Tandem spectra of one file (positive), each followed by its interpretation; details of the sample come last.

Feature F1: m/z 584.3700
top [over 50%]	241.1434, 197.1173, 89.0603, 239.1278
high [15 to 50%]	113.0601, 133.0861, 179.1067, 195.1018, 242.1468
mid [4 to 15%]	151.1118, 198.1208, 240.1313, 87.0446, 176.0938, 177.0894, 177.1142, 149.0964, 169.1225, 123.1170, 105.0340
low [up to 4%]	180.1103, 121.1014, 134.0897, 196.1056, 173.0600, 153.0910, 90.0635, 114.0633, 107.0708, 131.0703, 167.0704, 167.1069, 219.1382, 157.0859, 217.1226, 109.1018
Fragments with one fitting formula: 89.0603 C4H9O2+, 87.0446 C4H7O2+. Commonly read as 89.0603 (polyethylene glycol unit), though other structures fit. It comes off at 10.8 min.

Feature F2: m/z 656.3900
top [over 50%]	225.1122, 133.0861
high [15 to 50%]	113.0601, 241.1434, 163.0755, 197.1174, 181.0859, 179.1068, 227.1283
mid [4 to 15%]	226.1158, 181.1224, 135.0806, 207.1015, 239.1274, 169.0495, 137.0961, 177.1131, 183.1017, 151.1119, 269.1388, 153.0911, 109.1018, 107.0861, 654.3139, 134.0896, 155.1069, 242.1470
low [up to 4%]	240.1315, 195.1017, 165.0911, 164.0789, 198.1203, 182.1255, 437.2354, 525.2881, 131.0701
Fragments with one fitting formula: 109.1018 C8H13+, 107.0861 C8H11+. It comes off at 10.8 min.

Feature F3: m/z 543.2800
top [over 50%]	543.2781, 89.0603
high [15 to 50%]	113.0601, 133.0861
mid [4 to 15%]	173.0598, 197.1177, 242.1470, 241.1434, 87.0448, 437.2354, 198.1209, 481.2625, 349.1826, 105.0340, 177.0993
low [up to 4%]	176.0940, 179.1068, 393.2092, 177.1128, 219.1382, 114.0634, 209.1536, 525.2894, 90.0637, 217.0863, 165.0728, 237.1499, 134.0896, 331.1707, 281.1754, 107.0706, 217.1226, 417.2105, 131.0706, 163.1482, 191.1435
Fragments with one fitting formula: 89.0603 C4H9O2+, 87.0448 C4H7O2+. Commonly read as 89.0603 (polyethylene glycol unit), though other structures fit. It comes off at 10.9 min.

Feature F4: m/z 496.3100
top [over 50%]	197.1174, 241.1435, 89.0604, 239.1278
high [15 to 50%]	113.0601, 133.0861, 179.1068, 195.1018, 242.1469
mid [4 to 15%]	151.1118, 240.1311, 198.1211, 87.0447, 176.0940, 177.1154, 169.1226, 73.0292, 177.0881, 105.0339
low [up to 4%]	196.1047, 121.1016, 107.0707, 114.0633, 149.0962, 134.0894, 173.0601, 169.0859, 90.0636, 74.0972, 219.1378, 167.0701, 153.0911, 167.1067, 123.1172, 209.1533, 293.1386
Fragments with one fitting formula: 89.0604 C4H9O2+, 87.0447 C4H7O2+, 73.0292 C3H5O2+. Commonly read as 89.0604 (polyethylene glycol unit), though other structures fit. It comes off at 10.9 min.

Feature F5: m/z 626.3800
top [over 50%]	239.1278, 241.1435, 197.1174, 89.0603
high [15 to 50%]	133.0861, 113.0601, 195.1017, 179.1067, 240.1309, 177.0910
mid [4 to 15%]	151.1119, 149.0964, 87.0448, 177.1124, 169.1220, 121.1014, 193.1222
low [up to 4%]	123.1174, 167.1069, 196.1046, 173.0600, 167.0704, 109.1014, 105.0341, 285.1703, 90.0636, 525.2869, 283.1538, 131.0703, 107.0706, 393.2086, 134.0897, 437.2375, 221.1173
Fragments with one fitting formula: 121.1014 C9H13+, 89.0603 C4H9O2+, 87.0448 C4H7O2+. Commonly read as 89.0603 (polyethylene glycol unit), though other structures fit. It comes off at 10.9 min.

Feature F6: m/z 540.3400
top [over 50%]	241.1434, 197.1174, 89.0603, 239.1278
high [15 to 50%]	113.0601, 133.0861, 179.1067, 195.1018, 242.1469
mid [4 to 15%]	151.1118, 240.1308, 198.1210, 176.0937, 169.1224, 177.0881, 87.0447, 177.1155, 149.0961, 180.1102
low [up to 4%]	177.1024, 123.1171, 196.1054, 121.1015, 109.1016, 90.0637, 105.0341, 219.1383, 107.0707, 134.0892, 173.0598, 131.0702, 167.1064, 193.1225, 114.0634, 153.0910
Best ion formula, uncertain: C25H50NO11+. Confidence 0.65. It comes off at 10.9 min.
Peaks: 241.1434 = C13H21O4+ | 239.1278 = C13H19O4+ | 197.1174 = C11H17O3+ | 195.1018 = C11H15O3+ | 179.1067 = C11H15O2+ | 169.1224 = C10H17O2+ | 151.1118 = C10H15O+ | 149.0961 = C10H13O+ | 113.0601 = C6H9O2+ | 89.0603 = C4H9O2+ | 87.0447 = C4H7O2+

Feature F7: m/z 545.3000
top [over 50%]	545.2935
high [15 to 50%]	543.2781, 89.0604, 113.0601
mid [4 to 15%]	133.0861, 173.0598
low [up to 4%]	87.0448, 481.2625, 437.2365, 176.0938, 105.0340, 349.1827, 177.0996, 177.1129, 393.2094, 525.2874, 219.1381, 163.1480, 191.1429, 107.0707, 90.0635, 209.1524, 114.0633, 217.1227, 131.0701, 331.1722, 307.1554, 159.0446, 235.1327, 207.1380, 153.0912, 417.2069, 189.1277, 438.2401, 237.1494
Fragments with one fitting formula: 89.0604 C4H9O2+, 87.0448 C4H7O2+. Commonly read as 89.0604 (polyethylene glycol unit), though other structures fit. It comes off at 10.9 min.

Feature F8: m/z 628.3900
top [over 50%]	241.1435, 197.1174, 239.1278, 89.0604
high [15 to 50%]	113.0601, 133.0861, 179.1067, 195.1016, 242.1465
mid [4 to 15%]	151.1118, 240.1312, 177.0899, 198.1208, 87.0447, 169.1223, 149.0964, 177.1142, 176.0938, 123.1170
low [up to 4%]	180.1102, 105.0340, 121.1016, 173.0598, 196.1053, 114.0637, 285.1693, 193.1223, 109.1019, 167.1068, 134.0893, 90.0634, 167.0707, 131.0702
Best ion formula, uncertain: C29H58NO13+. Confidence 0.59. It comes off at 10.9 min.
Peaks: 241.1435 = C13H21O4+ | 239.1278 = C13H19O4+ | 197.1174 = C11H17O3+ | 195.1016 = C11H15O3+ | 179.1067 = C11H15O2+ | 169.1223 = C10H17O2+ | 151.1118 = C10H15O+ | 149.0964 = C10H13O+ | 123.1170 = C9H15+ | 113.0601 = C6H9O2+ | 89.0604 = C4H9O2+ | 87.0447 = C4H7O2+

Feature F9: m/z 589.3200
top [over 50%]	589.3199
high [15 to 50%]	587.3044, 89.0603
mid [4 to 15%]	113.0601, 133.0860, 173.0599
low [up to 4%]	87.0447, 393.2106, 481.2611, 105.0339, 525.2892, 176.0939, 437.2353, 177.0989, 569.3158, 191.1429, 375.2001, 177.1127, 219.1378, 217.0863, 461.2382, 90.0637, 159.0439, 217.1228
Ranked ion formulas (unconfirmed): C33H49O7S+ (score 0.25, explains 90%). Fragments with one fitting formula: 89.0603 C4H9O2+, 87.0447 C4H7O2+. Commonly read as 89.0603 (polyethylene glycol unit), though other structures fit. It comes off at 10.9 min.

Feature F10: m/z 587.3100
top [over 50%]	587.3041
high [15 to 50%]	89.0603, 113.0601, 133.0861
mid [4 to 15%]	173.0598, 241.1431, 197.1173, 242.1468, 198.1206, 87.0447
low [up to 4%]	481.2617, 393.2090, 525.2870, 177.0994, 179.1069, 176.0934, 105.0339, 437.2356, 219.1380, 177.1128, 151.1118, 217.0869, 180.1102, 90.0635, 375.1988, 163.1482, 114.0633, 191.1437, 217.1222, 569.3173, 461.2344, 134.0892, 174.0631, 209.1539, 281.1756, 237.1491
Fragments with one fitting formula: 163.1482 C12H19+, 89.0603 C4H9O2+, 87.0447 C4H7O2+. Commonly read as 89.0603 (polyethylene glycol unit), though other structures fit. It comes off at 10.9 min.

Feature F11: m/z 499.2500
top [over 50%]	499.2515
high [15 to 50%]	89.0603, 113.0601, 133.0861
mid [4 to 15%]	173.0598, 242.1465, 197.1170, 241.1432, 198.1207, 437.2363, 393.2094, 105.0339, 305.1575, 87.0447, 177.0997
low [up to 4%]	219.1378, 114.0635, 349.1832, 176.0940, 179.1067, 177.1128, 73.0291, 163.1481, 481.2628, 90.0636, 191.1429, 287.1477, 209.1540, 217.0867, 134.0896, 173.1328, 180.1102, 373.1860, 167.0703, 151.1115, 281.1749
Fragments with one fitting formula: 163.1481 C12H19+, 89.0603 C4H9O2+, 87.0447 C4H7O2+, 73.0291 C3H5O2+. Commonly read as 89.0603 (polyethylene glycol unit), though other structures fit. It comes off at 10.9 min.

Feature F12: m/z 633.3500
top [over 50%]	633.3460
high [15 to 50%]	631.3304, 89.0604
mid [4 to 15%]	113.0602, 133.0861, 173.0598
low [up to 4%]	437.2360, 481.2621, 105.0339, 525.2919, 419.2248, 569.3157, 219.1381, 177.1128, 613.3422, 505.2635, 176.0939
Fragments with one fitting formula: 113.0602 C6H9O2+, 89.0604 C4H9O2+. Commonly read as 89.0604 (polyethylene glycol unit), though other structures fit. It comes off at 10.9 min.

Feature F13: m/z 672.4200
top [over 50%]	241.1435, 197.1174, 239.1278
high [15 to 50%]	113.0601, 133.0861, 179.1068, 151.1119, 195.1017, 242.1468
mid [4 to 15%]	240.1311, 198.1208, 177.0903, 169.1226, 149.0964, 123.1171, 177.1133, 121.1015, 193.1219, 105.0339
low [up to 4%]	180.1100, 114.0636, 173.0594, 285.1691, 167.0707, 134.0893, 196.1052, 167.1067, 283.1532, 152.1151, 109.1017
Best ion formula, uncertain: C31H62NO14+. Confidence 0.61. It comes off at 10.9 min.
Peaks: 241.1435 = C13H21O4+ | 239.1278 = C13H19O4+ | 197.1174 = C11H17O3+ | 195.1017 = C11H15O3+ | 179.1068 = C11H15O2+ | 177.1133 = C8H17O4+ | 169.1226 = C10H17O2+ | 151.1119 = C10H15O+ | 149.0964 = C10H13O+ | 123.1171 = C9H15+ | 121.1015 = C9H13+ | 113.0601 = C6H9O2+ | 105.0339 = C7H5O+

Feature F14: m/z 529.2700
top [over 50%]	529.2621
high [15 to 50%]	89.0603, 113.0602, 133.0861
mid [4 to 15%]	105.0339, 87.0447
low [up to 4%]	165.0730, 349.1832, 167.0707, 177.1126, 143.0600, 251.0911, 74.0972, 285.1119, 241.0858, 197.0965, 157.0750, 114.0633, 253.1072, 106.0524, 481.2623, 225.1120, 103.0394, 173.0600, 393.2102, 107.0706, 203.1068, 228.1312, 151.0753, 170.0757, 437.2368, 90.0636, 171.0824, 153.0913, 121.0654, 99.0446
Fragments with one fitting formula: 113.0602 C6H9O2+, 89.0603 C4H9O2+, 87.0447 C4H7O2+, 74.0972 C4H12N+. Commonly read as 89.0603 (polyethylene glycol unit), though other structures fit. It comes off at 10.9 min.

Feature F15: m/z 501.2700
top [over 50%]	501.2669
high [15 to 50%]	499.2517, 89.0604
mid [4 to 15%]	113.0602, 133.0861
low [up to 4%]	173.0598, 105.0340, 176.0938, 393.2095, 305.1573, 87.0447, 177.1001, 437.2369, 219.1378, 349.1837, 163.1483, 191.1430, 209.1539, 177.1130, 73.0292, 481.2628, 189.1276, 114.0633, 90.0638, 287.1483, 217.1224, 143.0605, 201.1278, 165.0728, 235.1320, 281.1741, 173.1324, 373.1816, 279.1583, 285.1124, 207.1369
Fragments with one fitting formula: 163.1483 C12H19+, 113.0602 C6H9O2+, 89.0604 C4H9O2+, 87.0447 C4H7O2+. Commonly read as 89.0604 (polyethylene glycol unit), though other structures fit. It comes off at 11.0 min.

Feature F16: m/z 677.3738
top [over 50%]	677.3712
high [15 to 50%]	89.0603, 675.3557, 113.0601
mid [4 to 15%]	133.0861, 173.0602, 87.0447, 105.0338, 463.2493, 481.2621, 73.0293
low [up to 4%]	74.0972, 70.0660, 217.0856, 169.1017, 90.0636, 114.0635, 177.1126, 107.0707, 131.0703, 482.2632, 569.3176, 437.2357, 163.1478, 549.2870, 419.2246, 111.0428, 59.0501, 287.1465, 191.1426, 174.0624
Fragments with one fitting formula: 89.0603 C4H9O2+, 87.0447 C4H7O2+, 74.0972 C4H12N+, 73.0293 C3H5O2+, 70.0660 C4H8N+. Commonly read as 89.0603 (polyethylene glycol unit), though other structures fit. It comes off at 11.0 min.

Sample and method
Organism or sample type: Theonella swinhoei
Mass spectrometer: Q Exactive
Strain: yellow chemotype
Data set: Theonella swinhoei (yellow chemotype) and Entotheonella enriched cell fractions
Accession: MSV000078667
